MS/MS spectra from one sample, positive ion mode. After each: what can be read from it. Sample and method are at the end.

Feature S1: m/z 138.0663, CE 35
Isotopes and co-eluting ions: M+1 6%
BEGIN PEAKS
Ion at 56.013, int. 100 <C2H2NO+ (C4H6N2 lost)>
Ion at 65.007, int. 41
Ion at 91.016, int. 46 <C4HN3+•>
Ion at 98.853, int. 44
Ion at 104.848, int. 47
END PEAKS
Likely formula C6H7N3O ([M+H]+, ion C6H8N3O+). RT 1316 s.
Chance of each structure for C6H7N3O [M+H]+: isoniazid, NNC(=O)c1ccncc1 0.11; not listed 0.89

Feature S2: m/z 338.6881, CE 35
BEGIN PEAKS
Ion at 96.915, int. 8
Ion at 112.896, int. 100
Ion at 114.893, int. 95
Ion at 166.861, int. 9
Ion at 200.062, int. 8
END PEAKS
Reads as inorganic or metal-containing ion. RT 1316 s.

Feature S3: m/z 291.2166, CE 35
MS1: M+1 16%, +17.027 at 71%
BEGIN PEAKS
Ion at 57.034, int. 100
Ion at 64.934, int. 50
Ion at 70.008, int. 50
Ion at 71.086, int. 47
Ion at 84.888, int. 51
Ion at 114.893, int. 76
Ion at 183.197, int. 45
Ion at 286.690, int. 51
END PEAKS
A weak lead: MG 12:0;O, C15H30O5, [M+H]+. Much of the strong signal is not assigned to this ion. RT 1316 s.

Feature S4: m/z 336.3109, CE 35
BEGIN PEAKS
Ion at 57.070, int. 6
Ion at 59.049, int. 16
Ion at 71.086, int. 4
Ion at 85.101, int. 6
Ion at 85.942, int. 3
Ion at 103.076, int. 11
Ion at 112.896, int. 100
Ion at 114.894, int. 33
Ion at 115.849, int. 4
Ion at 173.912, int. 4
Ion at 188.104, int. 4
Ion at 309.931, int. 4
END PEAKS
Best ion formula, uncertain: C18H42NO4+. Much of the strong signal is not assigned to this ion. The spectrum may be mixed. RT 1316 s.

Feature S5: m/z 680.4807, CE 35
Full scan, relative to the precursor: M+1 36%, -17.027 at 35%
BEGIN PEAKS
Ion at 112.896, int. 24
Ion at 121.010, int. 18
Ion at 162.129, int. 20 <C11H16N+>
Ion at 176.876, int. 21
Ion at 209.999, int. 20
Ion at 242.853, int. 22
Ion at 327.079, int. 29 <C18H16O4P+>
Ion at 383.142, int. 64 <C22H24O4P+>
Ion at 439.205, int. 52 <C26H32O4P+>
Ion at 495.269, int. 100 <C30H40O4P+>
Ion at 551.332, int. 35 <C34H48O4P+>
Ion at 607.393, int. 58 <C38H56O4P+ (C4H11N lost)>
Ion at 653.358, int. 25
Ion at 663.457, int. 77 <C42H64O4P+ (NH3 lost)>
END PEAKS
Best ion formula, uncertain: C42H67NO4P+. RT 1317 s.

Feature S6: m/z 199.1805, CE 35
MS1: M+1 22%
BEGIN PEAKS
Ion at 74.097, int. 100 <C4H12N+>
Ion at 127.049, int. 20
Ion at 137.953, int. 17
Ion at 199.181, int. 33 <C11H23N2O+ precursor>
END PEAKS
Likely formula C11H22N2O ([M+H]+, ion C11H23N2O+). RT 1317 s.
Chance of each structure for C11H22N2O [M+H]+: 1-butyl-3-cyclohexylurea, CCCCNC(=O)NC1CCCCC1 0.25; not listed 0.75

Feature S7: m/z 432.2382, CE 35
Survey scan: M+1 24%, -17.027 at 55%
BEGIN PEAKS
Ion at 85.086, int. 12
Ion at 93.086, int. 13
Ion at 119.086, int. 100 <C9H11+>
Ion at 135.081, int. 30 <C9H11O+>
Ion at 181.814, int. 13
Ion at 190.163, int. 14
Ion at 324.842, int. 14
END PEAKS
Best ion formula, uncertain: C24H34NO6+. RT 1317 s.

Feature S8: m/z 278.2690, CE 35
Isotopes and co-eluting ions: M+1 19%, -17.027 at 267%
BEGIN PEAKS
Ion at 57.070, int. 35 <C4H9+>
Ion at 59.050, int. 100 <C3H7O+>
Ion at 71.086, int. 33 <C5H11+>
Ion at 76.919, int. 3
Ion at 85.102, int. 25 <C6H13+>
Ion at 103.076, int. 65 <C5H11O2+>
Ion at 111.017, int. 3
Ion at 121.086, int. 12 <C5H13O3+>
Ion at 149.024, int. 8
Ion at 157.969, int. 4
Ion at 183.037, int. 3
Ion at 201.046, int. 4
Ion at 219.058, int. 5
Ion at 233.916, int. 3
END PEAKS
Tentatively 1-[2-(2-methoxyethoxy)ethoxy]decane, CCCCCCCCCCOCCOCCOC or a related isomer (C15H32O3, [M+NH4]+). Class: Organooxygen compounds. RT 1318 s.
Chance of each structure for C15H32O3 [M+NH4]+: 1-[2-(2-methoxyethoxy)ethoxy]decane, CCCCCCCCCCOCCOCCOC 0.52; 2-(1-decoxypropan-2-yloxy)ethanol, CCCCCCCCCCOCC(C)OCCO 0.04; not listed 0.44

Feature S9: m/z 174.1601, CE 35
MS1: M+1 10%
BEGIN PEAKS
Ion at 58.065, int. 9 <C3H8N+>
Ion at 72.045, int. 4 <C3H6NO+>
Ion at 100.076, int. 100 <C5H10NO+ (C3H10N2 lost)>
Ion at 131.990, int. 4
Ion at 156.150, int. 7 <C8H18N3+ (H2O lost)>
Ion at 157.134, int. 10 <C8H17N2O+ (NH3 lost)>
Ion at 163.907, int. 3
Ion at 174.161, int. 24 <C8H20N3O+ precursor>
END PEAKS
[M+H]+ of C8H19N3O; best candidate, uncertain: N-[3-(3-aminopropylamino)propyl]acetamide, CC(=O)NCCCNCCCN. Class: Carboxylic acids and derivatives. RT 1318 s.
Chance of each structure for C8H19N3O [M+H]+: N-[3-(3-aminopropylamino)propyl]acetamide, CC(=O)NCCCNCCCN 0.52; not listed 0.48

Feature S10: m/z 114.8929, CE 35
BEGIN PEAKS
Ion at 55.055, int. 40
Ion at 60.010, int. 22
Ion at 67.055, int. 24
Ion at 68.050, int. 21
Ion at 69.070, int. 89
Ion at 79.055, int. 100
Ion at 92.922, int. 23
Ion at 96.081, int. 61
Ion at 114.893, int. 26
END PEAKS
Not annotated. RT 1318 s.

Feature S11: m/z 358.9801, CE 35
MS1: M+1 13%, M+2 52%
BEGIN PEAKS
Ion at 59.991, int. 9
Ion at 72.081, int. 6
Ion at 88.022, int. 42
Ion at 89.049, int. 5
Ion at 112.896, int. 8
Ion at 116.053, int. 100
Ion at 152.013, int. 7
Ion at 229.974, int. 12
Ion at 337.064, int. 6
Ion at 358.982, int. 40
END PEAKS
Reads as aluminium adduct ion (AlC15H8O7S+). RT 1319 s.

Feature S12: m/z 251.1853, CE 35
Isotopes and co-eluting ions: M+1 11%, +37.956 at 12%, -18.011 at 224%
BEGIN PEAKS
Ion at 57.034, int. 12 <C3H5O+>
Ion at 59.050, int. 100 <C3H7O+>
Ion at 60.053, int. 5
Ion at 63.031, int. 4
END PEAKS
[M+H]+ of C12H26O5; best candidate, uncertain: Tetrapropylene glycol, CC(O)COC(C)COC(C)COC(C)CO. RT 1319 s.
Chance of each structure for C12H26O5 [M+H]+: Tetrapropylene glycol, CC(O)COC(C)COC(C)COC(C)CO 0.56; CC(O)COC(C)COCC(C)OCC(C)O 0.08; CCC(O)OC(C)COCC(C)OC(O)CC 0.06; not listed 0.30

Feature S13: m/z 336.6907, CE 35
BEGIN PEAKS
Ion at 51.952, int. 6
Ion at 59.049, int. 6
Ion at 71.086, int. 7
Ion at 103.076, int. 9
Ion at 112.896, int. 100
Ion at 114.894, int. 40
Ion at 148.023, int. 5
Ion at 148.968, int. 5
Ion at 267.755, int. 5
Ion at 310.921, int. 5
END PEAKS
Reads as inorganic or metal-containing ion. RT 1319 s.

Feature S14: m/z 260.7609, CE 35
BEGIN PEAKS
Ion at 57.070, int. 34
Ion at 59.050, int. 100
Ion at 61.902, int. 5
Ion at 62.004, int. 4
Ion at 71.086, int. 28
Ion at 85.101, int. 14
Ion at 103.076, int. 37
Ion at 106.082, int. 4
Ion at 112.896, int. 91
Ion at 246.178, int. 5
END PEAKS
Unknown. The spectrum may be mixed. RT 1319 s.

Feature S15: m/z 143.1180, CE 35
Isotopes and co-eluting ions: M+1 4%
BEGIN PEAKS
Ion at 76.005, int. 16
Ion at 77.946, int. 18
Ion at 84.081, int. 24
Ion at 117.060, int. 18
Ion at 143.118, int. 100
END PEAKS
Likely formula C7H14N2O ([M+H]+, ion C7H15N2O+). RT 1320 s.

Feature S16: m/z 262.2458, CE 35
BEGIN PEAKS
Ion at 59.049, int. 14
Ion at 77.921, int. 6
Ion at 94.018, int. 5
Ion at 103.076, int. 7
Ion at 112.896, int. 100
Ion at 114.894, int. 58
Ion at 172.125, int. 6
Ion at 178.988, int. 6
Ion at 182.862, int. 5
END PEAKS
Ion formula C15H33O3+; adduct and structure open. What was isolated is the M+1 isotope of that ion. The spectrum may be mixed. RT 1320 s.

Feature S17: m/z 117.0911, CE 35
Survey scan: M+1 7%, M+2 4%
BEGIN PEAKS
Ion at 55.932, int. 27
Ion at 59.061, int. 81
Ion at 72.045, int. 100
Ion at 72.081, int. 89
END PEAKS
Likely formula C6H12O2 ([M+H]+, ion C6H13O2+). Much of the strong signal is not assigned to this ion. RT 1320 s.

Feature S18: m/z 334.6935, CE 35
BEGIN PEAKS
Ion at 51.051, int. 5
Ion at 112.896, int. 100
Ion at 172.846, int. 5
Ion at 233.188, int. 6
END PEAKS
Reads as inorganic or metal-containing ion. RT 1320 s.

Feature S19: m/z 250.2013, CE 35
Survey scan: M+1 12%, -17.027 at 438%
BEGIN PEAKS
Ion at 52.932, int. 7
Ion at 53.042, int. 7
Ion at 56.085, int. 7
Ion at 57.034, int. 100 <C3H5O+>
Ion at 59.049, int. 31 <C3H7O+>
Ion at 102.941, int. 7
Ion at 112.106, int. 7
Ion at 157.123, int. 11 <C9H17O2+ (C3H11NO2 lost)>
END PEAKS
Best ion formula, uncertain: C12H28NO4+. RT 1320 s.
Chance of each structure for C12H24O4 [M+NH4]+: C=CCOCC(C)OCC(C)OCC(C)O 0.31; 2-[2-(2-prop-2-enoxypropoxy)propoxy]propan-1-ol, C=CCOC(C)COC(C)COC(C)CO 0.05; not listed 0.64

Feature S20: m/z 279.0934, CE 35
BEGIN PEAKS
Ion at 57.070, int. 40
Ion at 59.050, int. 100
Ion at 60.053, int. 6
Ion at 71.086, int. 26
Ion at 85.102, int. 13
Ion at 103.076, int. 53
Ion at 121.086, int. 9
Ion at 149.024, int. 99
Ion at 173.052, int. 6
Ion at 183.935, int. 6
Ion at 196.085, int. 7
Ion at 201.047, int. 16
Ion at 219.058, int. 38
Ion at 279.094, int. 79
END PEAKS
Best ion formula, uncertain: C18H16OP+. The spectrum may be mixed. RT 1320 s.

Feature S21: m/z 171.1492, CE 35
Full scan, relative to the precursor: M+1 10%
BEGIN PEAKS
Ion at 55.055, int. 35 <C4H7+>
Ion at 72.045, int. 100 <C3H6NO+ (C6H13N lost)>
Ion at 83.086, int. 22 <C6H11+ (C3H8N2O lost)>
Ion at 89.071, int. 38 <C3H9N2O+ (C6H10 lost)>
Ion at 96.922, int. 22
Ion at 112.896, int. 23
Ion at 160.814, int. 15
Ion at 165.823, int. 17
Ion at 168.865, int. 16
Ion at 171.150, int. 50 <C9H19N2O+ precursor>
END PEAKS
[M+H]+ of C9H18N2O; best candidate, uncertain: 3-Cyclohexyl-1,1-dimethylurea, CN(C)C(=O)NC1CCCCC1. RT 1320 s.
Chance of each structure for C9H18N2O [M+H]+: 3-Cyclohexyl-1,1-dimethylurea, CN(C)C(=O)NC1CCCCC1 0.58; N,N,4,4,6-pentamethyl-5,6-dihydro-1,3-oxazin-2-amine, CC1CC(C)(C)N=C(N(C)C)O1 0.05; not listed 0.37

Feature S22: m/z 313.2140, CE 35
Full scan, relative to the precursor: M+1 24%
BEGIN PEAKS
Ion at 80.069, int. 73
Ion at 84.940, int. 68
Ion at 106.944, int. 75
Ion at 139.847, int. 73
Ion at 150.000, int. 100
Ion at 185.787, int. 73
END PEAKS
Ion formula C16H34KO3+; adduct and structure open. This ion alone may not settle the call. Much of the strong signal is not assigned to this ion. RT 1320 s.

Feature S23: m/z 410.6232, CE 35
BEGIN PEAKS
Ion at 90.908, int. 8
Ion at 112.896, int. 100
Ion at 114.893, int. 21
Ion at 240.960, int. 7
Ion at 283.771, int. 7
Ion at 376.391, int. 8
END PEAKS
Reads as inorganic or metal-containing ion. RT 1321 s.

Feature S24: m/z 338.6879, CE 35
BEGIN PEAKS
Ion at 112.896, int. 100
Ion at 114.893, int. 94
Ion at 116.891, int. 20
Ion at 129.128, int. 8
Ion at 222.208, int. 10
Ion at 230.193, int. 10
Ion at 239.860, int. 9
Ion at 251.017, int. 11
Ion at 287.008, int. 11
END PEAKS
Reads as inorganic or metal-containing ion. This scan alone may not settle the call. RT 1321 s.

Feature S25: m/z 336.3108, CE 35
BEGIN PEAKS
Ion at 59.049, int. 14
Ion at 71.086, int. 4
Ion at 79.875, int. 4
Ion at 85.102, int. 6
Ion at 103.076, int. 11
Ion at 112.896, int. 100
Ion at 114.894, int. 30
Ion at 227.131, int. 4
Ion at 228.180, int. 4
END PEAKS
Best ion formula, uncertain: C18H42NO4+. Much of the strong signal is not assigned to this ion. The spectrum may be mixed. RT 1321 s.

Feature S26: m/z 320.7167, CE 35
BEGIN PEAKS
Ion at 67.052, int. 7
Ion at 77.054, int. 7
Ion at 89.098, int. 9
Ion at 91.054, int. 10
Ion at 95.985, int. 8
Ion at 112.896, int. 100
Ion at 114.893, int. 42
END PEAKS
Reads as inorganic or metal-containing ion. RT 1321 s.

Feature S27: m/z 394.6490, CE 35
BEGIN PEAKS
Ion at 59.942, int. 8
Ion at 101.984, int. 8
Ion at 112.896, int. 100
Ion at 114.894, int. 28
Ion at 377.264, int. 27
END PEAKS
Reads as inorganic or metal-containing ion. This scan alone may not settle the call. RT 1322 s.

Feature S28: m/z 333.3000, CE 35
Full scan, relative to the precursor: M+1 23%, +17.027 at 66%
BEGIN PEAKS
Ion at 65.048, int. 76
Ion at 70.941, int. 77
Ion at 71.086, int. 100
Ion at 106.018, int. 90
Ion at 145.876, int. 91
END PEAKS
Best ion formula, uncertain: C19H41O4+. This scan alone may not settle the call. Much of the strong signal is not assigned to this ion. RT 1322 s.

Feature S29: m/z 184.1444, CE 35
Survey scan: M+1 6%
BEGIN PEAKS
Ion at 59.061, int. 18 <C2H7N2+>
Ion at 84.081, int. 55 <C5H10N+>
Ion at 86.077, int. 13
Ion at 96.081, int. 45 <C6H10N+ (C3H8N2O lost)>
Ion at 125.108, int. 100 <C7H13N2+ (C2H5NO lost)>
END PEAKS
Best ion formula, uncertain: C9H18N3O+. RT 1322 s.

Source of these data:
Sample origin: Vibrio cholerae
Acquired on: Thermo Fusion Orbitrap
Sample: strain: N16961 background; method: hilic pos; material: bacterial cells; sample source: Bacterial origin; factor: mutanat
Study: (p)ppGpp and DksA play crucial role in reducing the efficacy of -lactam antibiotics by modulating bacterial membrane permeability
